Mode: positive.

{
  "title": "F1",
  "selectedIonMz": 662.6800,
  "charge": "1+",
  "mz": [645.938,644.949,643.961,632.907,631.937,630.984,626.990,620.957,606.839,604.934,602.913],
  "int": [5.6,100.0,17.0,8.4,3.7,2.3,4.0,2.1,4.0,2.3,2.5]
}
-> Tentative composition C44H88NO2+. A better scan would help confirm this. Retention time: 4057 s.

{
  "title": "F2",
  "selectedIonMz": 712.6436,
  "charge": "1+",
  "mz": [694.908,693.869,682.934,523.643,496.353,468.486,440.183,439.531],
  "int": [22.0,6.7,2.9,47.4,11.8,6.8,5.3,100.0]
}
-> Tentative composition C43H86NO6+. Retention time: 4059 s.

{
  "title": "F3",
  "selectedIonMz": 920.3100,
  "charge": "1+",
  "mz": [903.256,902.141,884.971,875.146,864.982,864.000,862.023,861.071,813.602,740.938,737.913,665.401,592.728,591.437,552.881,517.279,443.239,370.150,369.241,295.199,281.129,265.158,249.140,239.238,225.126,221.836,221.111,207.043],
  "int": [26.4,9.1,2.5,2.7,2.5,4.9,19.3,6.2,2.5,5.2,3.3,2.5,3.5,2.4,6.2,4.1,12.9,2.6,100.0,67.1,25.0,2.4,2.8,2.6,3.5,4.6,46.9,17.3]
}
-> Reads as siloxane background ion. A better scan would help confirm this. Retention time: 4060 s.

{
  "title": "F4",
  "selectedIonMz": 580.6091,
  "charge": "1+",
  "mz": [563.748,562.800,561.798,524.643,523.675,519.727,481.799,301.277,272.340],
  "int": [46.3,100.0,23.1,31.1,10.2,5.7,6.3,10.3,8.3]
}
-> Reads as inorganic or metal-containing ion. Retention time: 4066 s.

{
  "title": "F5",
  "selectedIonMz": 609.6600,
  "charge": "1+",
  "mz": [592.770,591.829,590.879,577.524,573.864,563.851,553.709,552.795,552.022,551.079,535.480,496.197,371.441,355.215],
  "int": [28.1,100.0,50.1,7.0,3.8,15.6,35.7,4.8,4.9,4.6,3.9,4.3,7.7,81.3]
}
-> Reads as inorganic or metal-containing ion. A better scan would help confirm this. Retention time: 4069 s.

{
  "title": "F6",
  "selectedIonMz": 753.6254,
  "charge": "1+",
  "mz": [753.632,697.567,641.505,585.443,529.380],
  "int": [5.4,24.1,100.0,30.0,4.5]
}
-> Neutral losses: C4H8 to 697.567. Candidate ion formulas, none certain: C44H86N2O5P+ (100% of fragment height). Retention time: 4070 s.

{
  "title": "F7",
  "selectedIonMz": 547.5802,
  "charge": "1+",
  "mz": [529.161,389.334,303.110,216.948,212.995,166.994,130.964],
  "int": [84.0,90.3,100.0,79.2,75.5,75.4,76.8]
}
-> Tentative composition C38H75O+. A better scan would help confirm this. Retention time: 4073 s.

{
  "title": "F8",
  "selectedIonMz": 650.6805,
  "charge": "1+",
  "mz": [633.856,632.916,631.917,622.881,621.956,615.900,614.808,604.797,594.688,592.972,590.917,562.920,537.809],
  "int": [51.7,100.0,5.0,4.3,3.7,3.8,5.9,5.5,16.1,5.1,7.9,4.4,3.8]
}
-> Tentative composition C43H88NO2+. A better scan would help confirm this. Retention time: 4076 s.

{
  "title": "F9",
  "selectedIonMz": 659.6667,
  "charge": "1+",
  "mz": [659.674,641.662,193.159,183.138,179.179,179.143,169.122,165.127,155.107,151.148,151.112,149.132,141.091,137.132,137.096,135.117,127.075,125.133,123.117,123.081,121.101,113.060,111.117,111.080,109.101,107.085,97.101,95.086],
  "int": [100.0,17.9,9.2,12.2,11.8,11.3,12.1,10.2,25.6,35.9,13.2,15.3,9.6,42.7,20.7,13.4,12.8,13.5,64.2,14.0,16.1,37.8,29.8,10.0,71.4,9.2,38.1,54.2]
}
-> Candidate ion formulas, none certain: C45H87O2+ (100% of fragment height). Under C45H87O2+: main product ions: 641.662 C45H85O+, 193.159 C13H21O+, 183.138 C11H19O2+, 179.179 C13H23+, 179.143 C12H19O+, 169.122 C10H17O2+, 165.127 C11H17O+, 155.107 C9H15O2+, 151.148 C11H19+, 151.112 C10H15O+, 149.132 C11H17+, 141.091 C8H13O2+, 137.132 C10H17+, 137.096 C9H13O+, 135.117 C10H15+, 127.075 C7H11O2+, 125.133 C9H17+, 123.117 C9H15+, 123.081 C8H11O+, 121.101 C9H13+, 113.060 C6H9O2+, 111.117 C8H15+, 111.080 C7H11O+, 109.101 C8H13+, 107.085 C8H11+, 97.101 C7H13+, 95.086 C7H11+. Retention time: 4076 s.

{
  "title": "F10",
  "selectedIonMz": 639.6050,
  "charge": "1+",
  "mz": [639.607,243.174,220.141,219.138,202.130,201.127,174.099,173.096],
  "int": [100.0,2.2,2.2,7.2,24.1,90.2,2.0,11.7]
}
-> Candidate ion formulas, none certain: C44H79O2+ (72% of fragment height); C39H79N2O4+ (100% of fragment height). If right, neutral C44H78O2, [M+H]+. Under C44H79O2+: assigned ions: 219.138 C14H19O2+, 201.127 C14H17O+, 173.096 C12H13O+. Retention time: 4079 s.

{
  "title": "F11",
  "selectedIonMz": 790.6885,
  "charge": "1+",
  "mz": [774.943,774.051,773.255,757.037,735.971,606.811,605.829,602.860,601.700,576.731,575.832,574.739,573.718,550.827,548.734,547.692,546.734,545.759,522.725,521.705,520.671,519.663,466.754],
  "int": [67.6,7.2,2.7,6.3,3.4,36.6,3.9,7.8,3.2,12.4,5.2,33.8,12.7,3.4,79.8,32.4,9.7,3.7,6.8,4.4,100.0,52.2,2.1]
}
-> Ion formula C49H92NO6+; adduct and structure open. A better scan would help confirm this. Some main peaks are unassigned, so the spectrum may be mixed. Retention time: 4085 s.

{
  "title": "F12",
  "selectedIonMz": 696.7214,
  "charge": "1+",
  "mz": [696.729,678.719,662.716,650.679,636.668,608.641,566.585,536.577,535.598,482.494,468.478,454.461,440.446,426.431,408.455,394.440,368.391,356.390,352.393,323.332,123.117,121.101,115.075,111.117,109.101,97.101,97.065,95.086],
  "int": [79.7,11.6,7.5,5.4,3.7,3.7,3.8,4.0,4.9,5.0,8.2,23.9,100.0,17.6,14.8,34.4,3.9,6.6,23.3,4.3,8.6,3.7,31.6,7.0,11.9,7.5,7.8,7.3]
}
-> Small ions: 123.117 C9H15+, 111.117 C8H15+, 109.101 C8H13+, 97.101 C7H13+, 95.086 C7H11+. Candidate ion formulas, none certain: C45H94NO3+ (92% of fragment height). Retention time: 4086 s.

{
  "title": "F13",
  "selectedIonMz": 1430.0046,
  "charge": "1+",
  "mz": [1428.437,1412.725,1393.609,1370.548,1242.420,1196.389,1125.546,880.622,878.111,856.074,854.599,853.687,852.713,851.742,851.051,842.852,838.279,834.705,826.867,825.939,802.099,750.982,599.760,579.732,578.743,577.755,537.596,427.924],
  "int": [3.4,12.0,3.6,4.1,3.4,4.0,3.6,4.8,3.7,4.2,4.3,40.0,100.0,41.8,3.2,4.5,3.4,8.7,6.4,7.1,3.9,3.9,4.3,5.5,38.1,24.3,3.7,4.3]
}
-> Tentative composition C79H147O17P2+. This ion alone may not settle the call. Some main peaks are unassigned, so the spectrum may be mixed. Retention time: 4088 s.

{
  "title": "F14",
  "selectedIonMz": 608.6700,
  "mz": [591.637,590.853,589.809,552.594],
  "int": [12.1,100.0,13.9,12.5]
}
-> Tentative composition C41H86NO+. Retention time: 4089 s.

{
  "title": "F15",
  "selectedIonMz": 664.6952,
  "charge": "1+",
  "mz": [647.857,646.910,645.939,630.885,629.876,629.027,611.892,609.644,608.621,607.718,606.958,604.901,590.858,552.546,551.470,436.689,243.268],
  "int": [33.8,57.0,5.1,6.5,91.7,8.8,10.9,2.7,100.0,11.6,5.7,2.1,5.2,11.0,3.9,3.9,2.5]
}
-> Tentative composition C44H90NO2+. A better scan would help confirm this. Some main peaks are unassigned, so the spectrum may be mixed. Retention time: 4092 s.

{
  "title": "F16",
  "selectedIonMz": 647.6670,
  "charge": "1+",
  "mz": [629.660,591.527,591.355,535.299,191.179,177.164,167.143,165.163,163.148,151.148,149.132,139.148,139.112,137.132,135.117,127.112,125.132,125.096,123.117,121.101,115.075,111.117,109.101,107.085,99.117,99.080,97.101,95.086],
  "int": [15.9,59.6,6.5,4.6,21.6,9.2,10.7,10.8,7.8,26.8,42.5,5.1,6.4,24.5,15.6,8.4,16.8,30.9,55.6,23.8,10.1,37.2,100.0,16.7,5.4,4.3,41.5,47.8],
  "ann": ["C44H85O+","","","","C14H23+","C13H21+","C11H19O+","C12H21+","C12H19+","C11H19+","C11H17+","C10H19+","C9H15O+","C10H17+","C10H15+","C8H15O+","C9H17+","C8H13O+","C9H15+","C9H13+","C6H11O2+","C8H15+","C8H13+","C8H11+","C7H15+","C6H11O+","C7H13+","C7H11+"]
}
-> Likely formula C44H86O2 ([M+H]+, ion C44H87O2+). Retention time: 4093 s.

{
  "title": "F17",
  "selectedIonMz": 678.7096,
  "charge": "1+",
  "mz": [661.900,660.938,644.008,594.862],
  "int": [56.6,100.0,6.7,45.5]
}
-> Reads as inorganic or metal-containing ion. A better scan would help confirm this. Retention time: 4095 s.

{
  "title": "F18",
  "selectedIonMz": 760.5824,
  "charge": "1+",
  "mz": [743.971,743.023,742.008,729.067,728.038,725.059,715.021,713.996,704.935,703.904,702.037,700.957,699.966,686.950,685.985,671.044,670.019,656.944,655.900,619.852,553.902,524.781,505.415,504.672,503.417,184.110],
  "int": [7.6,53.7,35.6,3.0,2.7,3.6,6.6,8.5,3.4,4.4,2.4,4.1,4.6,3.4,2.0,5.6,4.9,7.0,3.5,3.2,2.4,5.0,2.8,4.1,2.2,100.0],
  "ann": ["","","","","","","","","","","","","","","","","","","","","","","","","","C6H19NO3P+"]
}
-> Tentatively the lipid PC 34:1 (C42H82NO8P, [M+H]+). Retention time: 4098 s.

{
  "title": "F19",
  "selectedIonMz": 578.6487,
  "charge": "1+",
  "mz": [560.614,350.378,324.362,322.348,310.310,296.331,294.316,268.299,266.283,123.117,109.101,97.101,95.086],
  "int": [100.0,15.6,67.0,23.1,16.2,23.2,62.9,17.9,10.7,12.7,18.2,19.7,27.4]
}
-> Small ions: 123.117 C9H15+, 109.101 C8H13+, 97.101 C7H13+, 95.086 C7H11+. Retention time: 4100 s.

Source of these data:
Organism or sample type: Homo sapiens
Acquired on: LTQ Orbitrap Velos
Treatment: icMERS-CoV infection
Time: 24 h
Material: primary human airway epithelial cells
Method: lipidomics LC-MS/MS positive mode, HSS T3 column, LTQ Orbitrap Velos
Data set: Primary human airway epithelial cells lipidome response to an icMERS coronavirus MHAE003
